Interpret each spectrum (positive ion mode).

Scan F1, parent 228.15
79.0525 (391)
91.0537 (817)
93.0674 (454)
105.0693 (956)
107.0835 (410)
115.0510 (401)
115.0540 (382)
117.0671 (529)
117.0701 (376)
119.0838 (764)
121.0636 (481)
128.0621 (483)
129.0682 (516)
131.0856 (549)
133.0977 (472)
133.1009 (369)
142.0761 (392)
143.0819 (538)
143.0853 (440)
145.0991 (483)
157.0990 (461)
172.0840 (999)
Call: Fragments with one fitting formula: 117.0701 C9H9+, 115.0540 C9H7+. No formula scored well. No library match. Retention time: 17.9 min.

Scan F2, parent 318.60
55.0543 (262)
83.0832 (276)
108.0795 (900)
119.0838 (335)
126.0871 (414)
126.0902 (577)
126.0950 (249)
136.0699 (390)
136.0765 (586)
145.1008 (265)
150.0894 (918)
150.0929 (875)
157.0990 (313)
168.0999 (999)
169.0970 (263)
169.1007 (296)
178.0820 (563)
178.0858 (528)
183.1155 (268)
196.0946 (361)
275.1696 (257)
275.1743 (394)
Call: Fragments with one fitting formula: 55.0543 C4H7+. No formula scored well. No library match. Retention time: 17.9 min.

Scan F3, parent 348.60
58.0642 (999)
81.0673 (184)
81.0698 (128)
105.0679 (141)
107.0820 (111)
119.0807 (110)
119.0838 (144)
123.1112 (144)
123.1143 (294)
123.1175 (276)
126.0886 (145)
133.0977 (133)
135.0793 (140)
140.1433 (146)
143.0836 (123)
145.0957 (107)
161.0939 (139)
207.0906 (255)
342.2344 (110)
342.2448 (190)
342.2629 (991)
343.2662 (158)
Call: Fragments with one fitting formula: 140.1433 C9H18N+, 107.0820 C3H11N2O2+, 81.0698 C6H9+. No formula scored well. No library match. Retention time: 17.9 min.

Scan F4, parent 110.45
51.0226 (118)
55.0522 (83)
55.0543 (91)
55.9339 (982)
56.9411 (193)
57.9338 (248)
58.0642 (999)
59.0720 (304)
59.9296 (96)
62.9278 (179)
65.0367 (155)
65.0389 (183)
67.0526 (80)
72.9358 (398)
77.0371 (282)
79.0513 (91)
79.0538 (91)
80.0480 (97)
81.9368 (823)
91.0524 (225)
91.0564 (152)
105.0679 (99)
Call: No formula scored well. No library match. Retention time: 17.9 min.

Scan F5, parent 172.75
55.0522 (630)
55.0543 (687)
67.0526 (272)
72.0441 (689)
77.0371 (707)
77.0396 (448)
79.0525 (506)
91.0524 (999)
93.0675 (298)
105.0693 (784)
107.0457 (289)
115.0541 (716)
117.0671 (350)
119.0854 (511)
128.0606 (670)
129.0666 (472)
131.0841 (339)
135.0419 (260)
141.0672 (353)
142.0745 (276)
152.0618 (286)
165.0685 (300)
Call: No formula scored well. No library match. Retention time: 17.9 min.

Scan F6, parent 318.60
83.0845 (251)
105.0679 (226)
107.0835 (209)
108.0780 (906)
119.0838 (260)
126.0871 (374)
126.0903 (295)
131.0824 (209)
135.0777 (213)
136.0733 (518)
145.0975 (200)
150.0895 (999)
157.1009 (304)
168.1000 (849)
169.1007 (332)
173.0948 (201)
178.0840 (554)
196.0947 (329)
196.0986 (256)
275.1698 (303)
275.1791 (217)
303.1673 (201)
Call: No formula scored well. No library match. Retention time: 17.9 min.

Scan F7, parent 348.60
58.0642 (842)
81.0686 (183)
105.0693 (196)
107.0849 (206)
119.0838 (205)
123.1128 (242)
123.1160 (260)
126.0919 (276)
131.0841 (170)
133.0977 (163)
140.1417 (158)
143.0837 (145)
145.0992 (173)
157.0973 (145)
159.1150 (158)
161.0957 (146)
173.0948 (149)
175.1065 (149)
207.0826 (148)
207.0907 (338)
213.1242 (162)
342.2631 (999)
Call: Fragments with one fitting formula: 126.0919 C7H12NO+. No formula scored well. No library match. Retention time: 17.9 min.

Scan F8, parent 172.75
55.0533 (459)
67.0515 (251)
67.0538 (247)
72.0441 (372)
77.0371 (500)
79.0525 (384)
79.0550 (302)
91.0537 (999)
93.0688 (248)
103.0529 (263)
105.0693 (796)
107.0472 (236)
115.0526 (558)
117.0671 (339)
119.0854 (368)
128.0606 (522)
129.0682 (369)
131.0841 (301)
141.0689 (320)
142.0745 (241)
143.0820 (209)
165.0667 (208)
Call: No formula scored well. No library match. Retention time: 18.0 min.

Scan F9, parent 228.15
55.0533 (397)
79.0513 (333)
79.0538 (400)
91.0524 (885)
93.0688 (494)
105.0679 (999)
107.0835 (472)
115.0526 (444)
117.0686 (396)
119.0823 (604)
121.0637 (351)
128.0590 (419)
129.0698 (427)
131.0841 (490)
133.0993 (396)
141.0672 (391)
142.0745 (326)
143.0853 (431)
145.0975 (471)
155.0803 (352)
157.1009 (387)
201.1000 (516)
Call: Fragments with one fitting formula: 129.0698 C10H9+. No formula scored well. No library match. Retention time: 18.0 min.

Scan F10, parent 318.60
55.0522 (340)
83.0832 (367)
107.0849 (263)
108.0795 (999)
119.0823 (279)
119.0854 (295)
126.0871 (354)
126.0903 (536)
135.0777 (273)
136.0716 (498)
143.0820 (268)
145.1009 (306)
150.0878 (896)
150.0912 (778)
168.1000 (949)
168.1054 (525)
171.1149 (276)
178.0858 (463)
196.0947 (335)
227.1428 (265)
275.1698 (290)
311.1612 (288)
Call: No formula scored well. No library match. Retention time: 18.0 min.

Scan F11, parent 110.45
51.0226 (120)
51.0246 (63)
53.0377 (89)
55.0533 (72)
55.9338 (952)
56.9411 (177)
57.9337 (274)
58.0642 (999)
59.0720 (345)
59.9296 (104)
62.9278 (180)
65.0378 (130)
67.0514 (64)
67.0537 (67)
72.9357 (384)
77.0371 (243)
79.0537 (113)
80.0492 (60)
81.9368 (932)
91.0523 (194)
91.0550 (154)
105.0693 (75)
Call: No formula scored well. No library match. Retention time: 18.0 min.

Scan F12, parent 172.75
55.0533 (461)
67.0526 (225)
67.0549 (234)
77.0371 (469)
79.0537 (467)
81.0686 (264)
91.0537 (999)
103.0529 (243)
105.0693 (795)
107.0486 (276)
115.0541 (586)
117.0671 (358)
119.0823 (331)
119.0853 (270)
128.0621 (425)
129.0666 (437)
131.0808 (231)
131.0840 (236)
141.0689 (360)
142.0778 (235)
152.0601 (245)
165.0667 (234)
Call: No formula scored well. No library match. Retention time: 18.0 min.

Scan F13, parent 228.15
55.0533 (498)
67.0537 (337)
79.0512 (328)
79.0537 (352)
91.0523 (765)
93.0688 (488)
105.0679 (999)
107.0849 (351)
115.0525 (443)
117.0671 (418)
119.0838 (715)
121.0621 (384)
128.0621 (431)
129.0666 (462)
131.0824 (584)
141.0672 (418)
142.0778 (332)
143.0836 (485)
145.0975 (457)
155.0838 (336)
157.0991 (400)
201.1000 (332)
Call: No formula scored well. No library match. Retention time: 18.0 min.

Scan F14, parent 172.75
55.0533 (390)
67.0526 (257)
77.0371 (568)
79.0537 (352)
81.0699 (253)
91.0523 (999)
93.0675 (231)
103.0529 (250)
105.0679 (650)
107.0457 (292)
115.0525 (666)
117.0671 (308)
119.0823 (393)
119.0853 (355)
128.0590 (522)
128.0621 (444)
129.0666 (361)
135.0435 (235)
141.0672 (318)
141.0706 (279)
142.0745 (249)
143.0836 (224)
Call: No formula scored well. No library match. Retention time: 18.0 min.

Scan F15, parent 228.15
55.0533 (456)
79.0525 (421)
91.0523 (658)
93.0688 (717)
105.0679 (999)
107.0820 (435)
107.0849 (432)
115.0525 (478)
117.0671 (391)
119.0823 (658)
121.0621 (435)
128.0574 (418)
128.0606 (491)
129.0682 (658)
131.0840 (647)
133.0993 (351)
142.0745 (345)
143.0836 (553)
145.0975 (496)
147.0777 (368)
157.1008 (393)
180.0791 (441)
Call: Fragments with one fitting formula: 107.0820 C3H11N2O2+. No formula scored well. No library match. Retention time: 18.0 min.

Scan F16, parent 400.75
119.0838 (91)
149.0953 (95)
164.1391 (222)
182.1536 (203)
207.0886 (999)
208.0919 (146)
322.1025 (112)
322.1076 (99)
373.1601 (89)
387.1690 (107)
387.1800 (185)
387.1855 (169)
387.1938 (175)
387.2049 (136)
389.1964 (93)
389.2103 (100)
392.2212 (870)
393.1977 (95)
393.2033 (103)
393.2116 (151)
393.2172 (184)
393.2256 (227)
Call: Fragments with one fitting formula: 164.1391 C6H18N3O2+. No formula scored well. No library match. Retention time: 18.0 min.

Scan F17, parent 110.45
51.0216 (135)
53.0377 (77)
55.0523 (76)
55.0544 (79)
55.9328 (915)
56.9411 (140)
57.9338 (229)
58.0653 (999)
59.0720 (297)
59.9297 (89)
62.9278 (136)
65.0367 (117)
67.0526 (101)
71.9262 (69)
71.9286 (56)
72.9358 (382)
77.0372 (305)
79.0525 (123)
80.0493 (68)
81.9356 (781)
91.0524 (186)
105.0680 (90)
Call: No formula scored well. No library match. Retention time: 18.0 min.

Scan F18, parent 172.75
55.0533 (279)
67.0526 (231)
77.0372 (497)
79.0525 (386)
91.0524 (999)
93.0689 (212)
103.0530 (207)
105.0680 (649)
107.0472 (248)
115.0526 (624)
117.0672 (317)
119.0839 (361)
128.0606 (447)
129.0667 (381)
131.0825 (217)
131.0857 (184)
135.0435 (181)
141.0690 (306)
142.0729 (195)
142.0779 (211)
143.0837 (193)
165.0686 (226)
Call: No formula scored well. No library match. Retention time: 18.0 min.

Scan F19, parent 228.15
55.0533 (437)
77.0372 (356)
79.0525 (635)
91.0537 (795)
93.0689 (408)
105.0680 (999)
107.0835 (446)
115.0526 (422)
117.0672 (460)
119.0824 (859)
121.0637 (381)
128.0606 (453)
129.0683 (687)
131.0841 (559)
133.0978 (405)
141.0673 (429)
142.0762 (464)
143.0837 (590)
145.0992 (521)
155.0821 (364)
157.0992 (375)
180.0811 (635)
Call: No formula scored well. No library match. Retention time: 18.0 min.

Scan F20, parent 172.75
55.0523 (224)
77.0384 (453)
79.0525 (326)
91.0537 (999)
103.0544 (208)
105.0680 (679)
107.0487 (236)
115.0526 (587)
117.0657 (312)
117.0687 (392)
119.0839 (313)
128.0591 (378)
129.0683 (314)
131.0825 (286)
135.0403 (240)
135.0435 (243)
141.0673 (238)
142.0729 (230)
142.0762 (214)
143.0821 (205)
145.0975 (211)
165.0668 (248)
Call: No formula scored well. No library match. Retention time: 18.0 min.

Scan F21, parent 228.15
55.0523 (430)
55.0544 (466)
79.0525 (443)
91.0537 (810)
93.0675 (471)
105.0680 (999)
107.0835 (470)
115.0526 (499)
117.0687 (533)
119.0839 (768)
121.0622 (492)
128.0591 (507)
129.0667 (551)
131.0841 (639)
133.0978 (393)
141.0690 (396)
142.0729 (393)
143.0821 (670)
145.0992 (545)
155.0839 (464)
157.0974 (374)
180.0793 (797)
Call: Fragments with one fitting formula: 55.0544 C4H7+. No formula scored well. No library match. Retention time: 18.0 min.

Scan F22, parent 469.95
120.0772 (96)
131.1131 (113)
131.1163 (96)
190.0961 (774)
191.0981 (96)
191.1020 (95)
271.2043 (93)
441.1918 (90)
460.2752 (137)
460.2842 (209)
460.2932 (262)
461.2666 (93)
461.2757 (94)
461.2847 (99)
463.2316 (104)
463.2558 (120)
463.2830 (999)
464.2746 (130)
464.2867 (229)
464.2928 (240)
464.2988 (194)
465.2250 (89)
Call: No formula scored well. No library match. Retention time: 18.0 min.

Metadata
Source given for the study: Water
Preparation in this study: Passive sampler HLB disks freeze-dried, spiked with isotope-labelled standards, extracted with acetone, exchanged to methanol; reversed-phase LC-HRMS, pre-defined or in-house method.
Method: in-house method, reversed-phase LC-HRMS
Material: river water passive sampler extract
MassIVE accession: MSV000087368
